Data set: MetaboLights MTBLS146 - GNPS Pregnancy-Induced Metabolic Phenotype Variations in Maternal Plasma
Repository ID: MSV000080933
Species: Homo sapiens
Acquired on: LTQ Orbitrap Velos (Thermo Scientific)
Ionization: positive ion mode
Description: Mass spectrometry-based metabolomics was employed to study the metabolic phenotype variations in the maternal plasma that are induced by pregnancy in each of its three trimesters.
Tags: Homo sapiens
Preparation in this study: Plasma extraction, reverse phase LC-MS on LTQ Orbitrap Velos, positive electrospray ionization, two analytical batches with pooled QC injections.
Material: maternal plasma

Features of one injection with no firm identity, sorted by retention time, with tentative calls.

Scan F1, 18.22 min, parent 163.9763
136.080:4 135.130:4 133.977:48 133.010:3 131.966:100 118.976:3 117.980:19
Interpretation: Reads as iron adduct ion (FeC3H8O4+). A better scan would help confirm this. (p = 0.87)

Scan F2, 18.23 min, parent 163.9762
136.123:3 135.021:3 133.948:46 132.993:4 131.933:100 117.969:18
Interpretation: Likely inorganic or metal-containing ion. A better scan would help confirm this. (p = 0.64)

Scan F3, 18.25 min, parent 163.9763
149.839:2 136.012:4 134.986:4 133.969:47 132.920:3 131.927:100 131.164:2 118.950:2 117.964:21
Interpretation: Likely inorganic or metal-containing ion. A better scan would help confirm this. (p = 0.75)

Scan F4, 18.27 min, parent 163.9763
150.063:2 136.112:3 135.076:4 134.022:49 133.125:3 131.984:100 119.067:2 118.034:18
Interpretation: Reads as nickel adduct ion (NiC7H6O+). A better scan would help confirm this. (p = 0.62)

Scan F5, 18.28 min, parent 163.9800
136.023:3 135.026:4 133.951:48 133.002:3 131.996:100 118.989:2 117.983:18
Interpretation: Likely inorganic or metal-containing ion. A better scan would help confirm this. (p = 0.78)

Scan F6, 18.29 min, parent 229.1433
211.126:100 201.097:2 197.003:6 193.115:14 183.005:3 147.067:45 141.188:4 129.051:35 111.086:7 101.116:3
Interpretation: Tentative composition C12H21O4+. A better scan would help confirm this. Much of the strong signal is not assigned to this ion.

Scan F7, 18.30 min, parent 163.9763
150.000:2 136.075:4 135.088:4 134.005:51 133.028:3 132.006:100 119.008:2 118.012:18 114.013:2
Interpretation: Likely inorganic or metal-containing ion. A better scan would help confirm this. (p = 0.74)

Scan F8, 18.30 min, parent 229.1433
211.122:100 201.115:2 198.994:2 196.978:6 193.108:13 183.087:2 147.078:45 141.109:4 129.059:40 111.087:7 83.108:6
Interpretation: Tentative composition C12H21O4+. A better scan would help confirm this. Much of the strong signal is not assigned to this ion.
